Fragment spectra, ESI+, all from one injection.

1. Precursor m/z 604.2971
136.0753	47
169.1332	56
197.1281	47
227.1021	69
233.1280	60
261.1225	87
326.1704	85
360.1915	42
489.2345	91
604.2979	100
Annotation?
Likely beta-casochemotide-1, CC(C)C(NC(=O)C1CCCN1C(=O)C(N)Cc1ccc(O)cc1)C(=O)NC(CCC(=O)O)C(=O)N1CCCC1C(=O)O or a close isomer (C29H41N5O9, [M+H]+). Likely class: Polypeptides. Confidence 0.74. tR 151 s.
Peak formulas, by exact mass: 136.0753 C8H10NO+ | 169.1332 C9H17N2O+ | 197.1281 C10H17N2O2+ | 227.1021 C10H15N2O4+ | 233.1280 C13H17N2O2+ | 261.1225 C14H17N2O3+ | 326.1704 C15H24N3O5+ | 360.1915 C19H26N3O4+ | 489.2345 C24H33N4O7+ | 604.2979 C29H42N5O9+ (precursor)
Ranked candidates for C29H41N5O9 [M+H]+: beta-casochemotide-1, CC(C)C(NC(=O)C1CCCN1C(=O)C(N)Cc1ccc(O)cc1)C(=O)NC(CCC(=O)O)C(=O)N1CCCC1C(=O)O (74%) | other (26%)

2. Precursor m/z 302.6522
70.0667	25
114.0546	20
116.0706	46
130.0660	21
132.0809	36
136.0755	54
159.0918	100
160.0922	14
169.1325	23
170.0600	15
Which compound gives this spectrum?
Unknown. tR 155 s.

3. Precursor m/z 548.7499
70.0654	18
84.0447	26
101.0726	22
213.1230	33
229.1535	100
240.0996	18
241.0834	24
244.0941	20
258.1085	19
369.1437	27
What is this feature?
Small ions: 84.0447 C4H6NO+, 70.0654 C4H8N+. tR 156 s.

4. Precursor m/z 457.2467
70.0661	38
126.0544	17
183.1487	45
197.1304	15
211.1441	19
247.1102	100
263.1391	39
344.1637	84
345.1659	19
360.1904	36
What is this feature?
Ion C21H37N4O5S+, likely [M+H]+ of C21H36N4O5S; structure open. Confidence 0.77. tR 157 s.
Peak formulas, by exact mass: 126.0544 C6H8NO2+ | 183.1487 C10H19N2O+ | 211.1441 C11H19N2O2+ | 263.1391 C14H19N2O3+ | 344.1637 C15H26N3O4S+ | 360.1904 C19H26N3O4+ (loss of C2H11NOS)
Ranked candidates for C21H36N4O5S [M+H]+: CCC(C)C(N)C(=O)N1CCCC1C(=O)N1CCCC1C(=O)NC(CCSC)C(=O)O (in silico) (9%) | CSCCC(NC(=O)C1CCCN1C(=O)C1CCCN1C(=O)C(N)CC(C)C)C(=O)O (in silico) (5%) | other (86%)

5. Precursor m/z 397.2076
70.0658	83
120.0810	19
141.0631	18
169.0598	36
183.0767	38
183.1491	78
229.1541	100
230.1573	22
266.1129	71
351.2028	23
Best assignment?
Ion C18H29N4O6+, likely [M+H]+ of C18H28N4O6; structure open. Confidence 0.90. tR 160 s.
Peak formulas, by exact mass: 70.0658 C4H8N+ | 120.0810 C8H10N+ | 169.0598 C7H9N2O3+ | 183.0767 C8H11N2O3+ | 183.1491 C10H19N2O+ | 229.1541 C11H21N2O3+ | 266.1129 C12H16N3O4+ | 351.2028 C17H27N4O4+ (loss of CH2O2)
Ranked candidates for C18H28N4O6 [M+H]+: CCC(C)C(NC(=O)C1CCCN1C(=O)CNC(=O)C1CCC(=O)N1)C(=O)O (in silico) (8%) | CC(C)CC(NC(=O)C1CCCN1C(=O)CNC(=O)C1CCC(=O)N1)C(=O)O (in silico) (4%) | other (88%)

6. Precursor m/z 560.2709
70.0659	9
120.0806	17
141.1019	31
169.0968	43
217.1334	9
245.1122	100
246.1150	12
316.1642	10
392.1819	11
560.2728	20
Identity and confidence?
Likely CC(N)C(=O)N1CCCC1C(=O)NC(Cc1ccccc1)C(=O)N1CCCC1C(=O)NC(CCC(=O)O)C(=O)O or a close isomer (C27H37N5O8, [M+H]+). Confidence 0.78. tR 161 s.
Peak formulas, by exact mass: 70.0659 C4H8N+ | 120.0806 C8H10N+ | 141.1019 C7H13N2O+ | 169.0968 C8H13N2O2+ | 217.1334 C13H17N2O+ | 245.1122 C10H17N2O5+ | 316.1642 C17H22N3O3+ | 560.2728 C27H38N5O8+ (precursor)
Ranked candidates for C27H37N5O8 [M+H]+: CC(N)C(=O)N1CCCC1C(=O)NC(Cc1ccccc1)C(=O)N1CCCC1C(=O)NC(CCC(=O)O)C(=O)O (78%) | other (22%)

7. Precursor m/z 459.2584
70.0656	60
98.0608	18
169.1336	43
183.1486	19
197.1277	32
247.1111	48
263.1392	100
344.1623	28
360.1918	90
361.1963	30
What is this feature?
Ion C24H35N4O5+, likely [M+H]+ of C24H34N4O5; structure open. A better scan would help confirm this. Confidence 0.92. tR 165 s.
Peak formulas, by exact mass: 70.0656 C4H8N+ | 98.0608 C5H8NO+ | 169.1336 C9H17N2O+ | 183.1486 C10H19N2O+ | 197.1277 C10H17N2O2+ | 247.1111 C18H15O+ | 263.1392 C14H19N2O3+ | 360.1918 C19H26N3O4+ (loss of C5H9NO)
Ranked candidates for C24H34N4O5 [M+H]+: CC(C)C(N)C(=O)N1CCCC1C(=O)N1CCCC1C(=O)NC(Cc1ccccc1)C(=O)O (in silico) (20%) | other (80%)

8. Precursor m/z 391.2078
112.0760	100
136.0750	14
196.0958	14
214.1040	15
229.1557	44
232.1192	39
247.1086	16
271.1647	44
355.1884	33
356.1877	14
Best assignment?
Ion formula probably C17H31N2O8+. A better scan would help confirm this. tR 170 s.

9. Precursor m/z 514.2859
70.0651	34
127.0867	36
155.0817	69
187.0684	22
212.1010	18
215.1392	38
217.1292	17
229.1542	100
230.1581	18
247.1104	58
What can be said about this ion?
Ion C23H40N5O8+, likely [M+H]+ of C23H39N5O8; structure open. A better scan would help confirm this. Confidence 0.89. tR 173 s.
Peak formulas, by exact mass: 70.0651 C4H8N+ | 127.0867 C6H11N2O+ | 155.0817 C7H11N2O2+ | 215.1392 C10H19N2O3+ | 217.1292 C8H17N4O3+ | 229.1542 C11H21N2O3+ | 247.1104 C18H15O+

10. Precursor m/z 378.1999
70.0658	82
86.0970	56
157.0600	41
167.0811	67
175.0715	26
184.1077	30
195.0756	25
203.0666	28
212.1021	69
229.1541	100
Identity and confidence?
Likely magnesium adduct ion: MgC18H30N2O5+. Confidence 0.60. tR 177 s.

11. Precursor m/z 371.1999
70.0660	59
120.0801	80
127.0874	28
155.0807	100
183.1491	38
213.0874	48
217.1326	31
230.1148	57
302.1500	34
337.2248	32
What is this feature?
Small ions: 120.0801 C8H10N+. tR 179 s.

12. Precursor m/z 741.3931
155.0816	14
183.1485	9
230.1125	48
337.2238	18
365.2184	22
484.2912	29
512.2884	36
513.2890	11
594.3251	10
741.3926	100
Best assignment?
Ion C36H53N8O9+, likely [M+H]+ of C36H52N8O9; structure open. Confidence 0.86. tR 181 s.
Peak formulas, by exact mass: 155.0816 C7H11N2O2+ | 183.1485 C10H19N2O+ | 230.1125 C9H16N3O4+ | 741.3926 C36H53N8O9+ (precursor)
Ranked candidates for C36H52N8O9 [M+H]+: CCC(C)C(NC(=O)C1CCCN1C(=O)CNC(=O)C1CCCN1C(=O)C(N)Cc1ccccc1)C(=O)N1CCCC1C(=O)NC(CC(N)=O)C(=O)O (47%) | other (53%)

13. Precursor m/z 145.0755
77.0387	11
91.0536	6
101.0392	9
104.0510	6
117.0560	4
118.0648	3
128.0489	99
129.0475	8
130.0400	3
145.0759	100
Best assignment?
Tentatively 4-Aminoquinoline, Nc1ccnc2ccccc12 (C9H8N2, [M+H]+). Likely class: Quinolines and derivatives. Confidence 0.59. tR 182 s.
Peak formulas, by exact mass: 77.0387 C6H5+ (loss of C3H4N2) | 91.0536 C7H7+ (loss of C2H2N2) | 101.0392 C8H5+ (loss of CH4N2) | 128.0489 C9H6N+ (loss of NH3) | 145.0759 C9H9N2+ (precursor)
Ranked candidates for C9H8N2 [M+H]+: 4-Aminoquinoline, Nc1ccnc2ccccc12 (59%) | 2-aminoquinoline, Nc1ccc2ccccc2n1 (15%) | other (26%)

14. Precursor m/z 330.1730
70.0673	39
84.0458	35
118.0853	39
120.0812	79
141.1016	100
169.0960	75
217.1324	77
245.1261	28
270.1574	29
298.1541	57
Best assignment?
No confident match or formula. tR 188 s.

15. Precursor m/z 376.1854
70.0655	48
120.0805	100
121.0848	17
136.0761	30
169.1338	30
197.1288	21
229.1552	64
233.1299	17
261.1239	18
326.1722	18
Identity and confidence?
Ion formula probably C19H26N3O5+. This ion alone may not settle the call. Confidence 0.81. tR 193 s.
Peak formulas, by exact mass: 70.0655 C4H8N+ | 120.0805 C8H10N+ | 136.0761 C8H10NO+ | 169.1338 C9H17N2O+ | 197.1288 C10H17N2O2+ | 229.1552 C11H21N2O3+ | 261.1239 C14H17N2O3+

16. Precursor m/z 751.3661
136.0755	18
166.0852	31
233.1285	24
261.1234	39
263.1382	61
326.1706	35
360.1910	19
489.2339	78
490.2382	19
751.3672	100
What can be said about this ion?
Likely CC(C)C(NC(=O)C1CCCN1C(=O)C(N)Cc1ccc(O)cc1)C(=O)NC(CCC(=O)O)C(=O)N1CCCC1C(=O)NC(Cc1ccccc1)C(=O)O or a close isomer (C38H50N6O10, [M+H]+). Confidence 0.77. tR 196 s.
Peak formulas, by exact mass: 136.0755 C8H10NO+ | 166.0852 C9H12NO2+ | 233.1285 C13H17N2O2+ | 261.1234 C14H17N2O3+ | 263.1382 C14H19N2O3+ | 326.1706 C15H24N3O5+ | 360.1910 C19H26N3O4+ | 489.2339 C24H33N4O7+ | 751.3672 C38H51N6O10+ (precursor)
Ranked candidates for C38H50N6O10 [M+H]+: CC(C)C(NC(=O)C1CCCN1C(=O)C(N)Cc1ccc(O)cc1)C(=O)NC(CCC(=O)O)C(=O)N1CCCC1C(=O)NC(Cc1ccccc1)C(=O)O (77%) | other (23%)

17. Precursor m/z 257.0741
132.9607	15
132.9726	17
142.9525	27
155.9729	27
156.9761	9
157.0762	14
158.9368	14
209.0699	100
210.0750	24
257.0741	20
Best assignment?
Composition C14H13N2OS+; not identified further. A better scan would help confirm this. tR 199 s.

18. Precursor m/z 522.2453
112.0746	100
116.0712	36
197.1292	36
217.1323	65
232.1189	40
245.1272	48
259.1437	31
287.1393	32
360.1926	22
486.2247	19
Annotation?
Ion C25H36N3O9+, likely [M+H]+ of C25H35N3O9; structure open. Confidence 0.82. tR 200 s.
Peak formulas, by exact mass: 112.0746 C6H10NO+ | 116.0712 C5H10NO2+ | 217.1323 C13H17N2O+ | 245.1272 C14H17N2O2+ | 259.1437 C15H19N2O2+ | 287.1393 C16H19N2O3+ | 360.1926 C21H28O5+•
Ranked candidates for C25H35N3O9 [M+H]+: O=C(CN1CCCC1C(=O)NC(Cc1ccccc1)C(=O)N1CCCC1C(=O)O)C(O)C(O)C(O)CO (in silico) (22%) | other (78%)

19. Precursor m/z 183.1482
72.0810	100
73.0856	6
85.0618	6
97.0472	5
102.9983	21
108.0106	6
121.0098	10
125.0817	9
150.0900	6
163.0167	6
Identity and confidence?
Ion C10H19N2O+, likely [M+H]+ of C10H18N2O; structure open. A better scan would help confirm this. Confidence 0.86. tR 202 s.
Peak formulas, by exact mass: 72.0810 C4H10N+

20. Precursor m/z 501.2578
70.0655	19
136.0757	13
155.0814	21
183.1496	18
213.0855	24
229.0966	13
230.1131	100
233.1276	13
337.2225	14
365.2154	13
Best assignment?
Small ions: 155.0814 C7H11N2O2+, 136.0757 C8H10NO+, 70.0655 C4H8N+. tR 204 s.

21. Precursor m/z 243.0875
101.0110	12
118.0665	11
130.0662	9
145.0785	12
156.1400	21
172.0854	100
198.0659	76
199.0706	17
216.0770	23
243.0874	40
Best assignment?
Composition C12H11N4O2+; not identified further. A better scan would help confirm this. tR 206 s.

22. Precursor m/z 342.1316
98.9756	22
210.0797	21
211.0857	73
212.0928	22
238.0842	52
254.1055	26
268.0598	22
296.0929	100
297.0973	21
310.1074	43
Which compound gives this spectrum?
Ion formula probably C19H20NO5+. tR 206 s.

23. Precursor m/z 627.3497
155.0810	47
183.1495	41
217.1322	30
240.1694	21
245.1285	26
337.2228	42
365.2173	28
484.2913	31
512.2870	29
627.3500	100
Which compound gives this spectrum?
Ion C32H47N6O7+, likely [M+H]+ of C32H46N6O7; structure open. Confidence 0.83. tR 207 s.
Peak formulas, by exact mass: 155.0810 C7H11N2O2+ | 183.1495 C10H19N2O+ | 240.1694 C12H22N3O2+ | 245.1285 C14H17N2O2+ | 337.2228 C17H29N4O3+ | 365.2173 C18H29N4O4+ | 484.2913 C26H38N5O4+ | 627.3500 C32H47N6O7+ (precursor)
Ranked candidates for C32H46N6O7 [M+H]+: CCC(C)C(NC(=O)C1CCCN1C(=O)CNC(=O)C1CCCN1C(=O)C(N)Cc1ccccc1)C(=O)N1CCCC1C(=O)O (in silico) (7%) | CC(C)CC(NC(=O)C1CCCN1C(=O)CNC(=O)C1CCCN1C(=O)C(N)Cc1ccccc1)C(=O)N1CCCC1C(=O)O (in silico) (5%) | other (88%)

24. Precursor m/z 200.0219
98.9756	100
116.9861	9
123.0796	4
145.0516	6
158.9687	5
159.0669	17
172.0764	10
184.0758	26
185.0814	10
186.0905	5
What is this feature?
Likely calcium adduct ion: CaC6H10NO4+. Confidence 0.62. tR 213 s.

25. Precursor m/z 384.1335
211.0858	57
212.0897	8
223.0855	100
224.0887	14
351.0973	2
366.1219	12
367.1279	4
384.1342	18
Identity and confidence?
Ion formula probably C23H18N3O3+. A better scan would help confirm this. Confidence 0.74. tR 218 s.
Peak formulas, by exact mass: 211.0858 C13H11N2O+ | 223.0855 C14H11N2O+ | 366.1219 C23H16N3O2+ (loss of H2O) | 384.1342 C23H18N3O3+ (precursor)

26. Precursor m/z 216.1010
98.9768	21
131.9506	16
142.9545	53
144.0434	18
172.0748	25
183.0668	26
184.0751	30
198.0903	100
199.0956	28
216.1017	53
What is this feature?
Ion C13H14NO2+, likely [M+H]+ of C13H13NO2; structure open. Confidence 0.88. tR 220 s.
Peak formulas, by exact mass: 144.0434 C9H6NO+ (loss of C4H8O) | 172.0748 C11H10NO+ (loss of C2H4O) | 183.0668 C12H9NO+• | 184.0751 C12H10NO+ (loss of CH4O) | 198.0903 C13H12NO+ (loss of H2O) | 216.1017 C13H14NO2+ (precursor)

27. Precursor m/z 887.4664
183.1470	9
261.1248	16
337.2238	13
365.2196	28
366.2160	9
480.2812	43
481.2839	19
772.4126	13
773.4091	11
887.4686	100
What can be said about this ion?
Ion formula probably C46H63N8O10+. A better scan would help confirm this. Confidence 0.67. tR 221 s.
Peak formulas, by exact mass: 261.1248 C17H15N3+• | 365.2196 C19H25N8+ | 366.2160 C22H28N3O2+ | 887.4686 C46H63N8O10+ (precursor)
Ranked candidates for C46H62N8O10 [M+H]+: CCC(C)C(NC(=O)C1CCCN1C(=O)CNC(=O)C1CCCN1C(=O)C(Cc1ccccc1)NC(=O)C1CCCN1C(=O)C(N)Cc1ccc(O)cc1)C(=O)N1CCCC1C(=O)O (26%) | other (74%)

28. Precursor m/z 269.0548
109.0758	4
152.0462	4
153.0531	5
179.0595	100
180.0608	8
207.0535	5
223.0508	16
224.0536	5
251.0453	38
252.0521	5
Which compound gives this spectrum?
[M+H]+ of C14H8N2O4, probably Phenazine-1,6-dicarboxylic acid, O=C(O)c1cccc2nc3c(C(=O)O)cccc3nc12. Likely class: Diazanaphthalenes. Confidence 0.78. tR 222 s.
Peak formulas, by exact mass: 179.0595 C12H7N2+ (loss of C2H2O4)
Ranked candidates for C14H8N2O4 [M+H]+: Phenazine-1,6-dicarboxylic acid, O=C(O)c1cccc2nc3c(C(=O)O)cccc3nc12 (78%) | other (22%)

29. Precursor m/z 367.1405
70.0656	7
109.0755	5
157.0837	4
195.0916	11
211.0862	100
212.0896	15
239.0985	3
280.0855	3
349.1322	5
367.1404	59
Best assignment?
Small ions: 109.0755 C6H9N2+, 70.0656 C4H8N+. tR 222 s.

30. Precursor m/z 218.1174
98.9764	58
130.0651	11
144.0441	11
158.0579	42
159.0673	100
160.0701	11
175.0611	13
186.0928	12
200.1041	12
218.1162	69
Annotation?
Composition C13H16NO2+; not identified further. A better scan would help confirm this. tR 231 s.

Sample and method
Organism or sample type: Pseudomonas aeruginosa
Instrument: impact
This injection: medium: LB; time: 72 h; setting: static 24-well plate, 37 C; strain: PAO1
Title: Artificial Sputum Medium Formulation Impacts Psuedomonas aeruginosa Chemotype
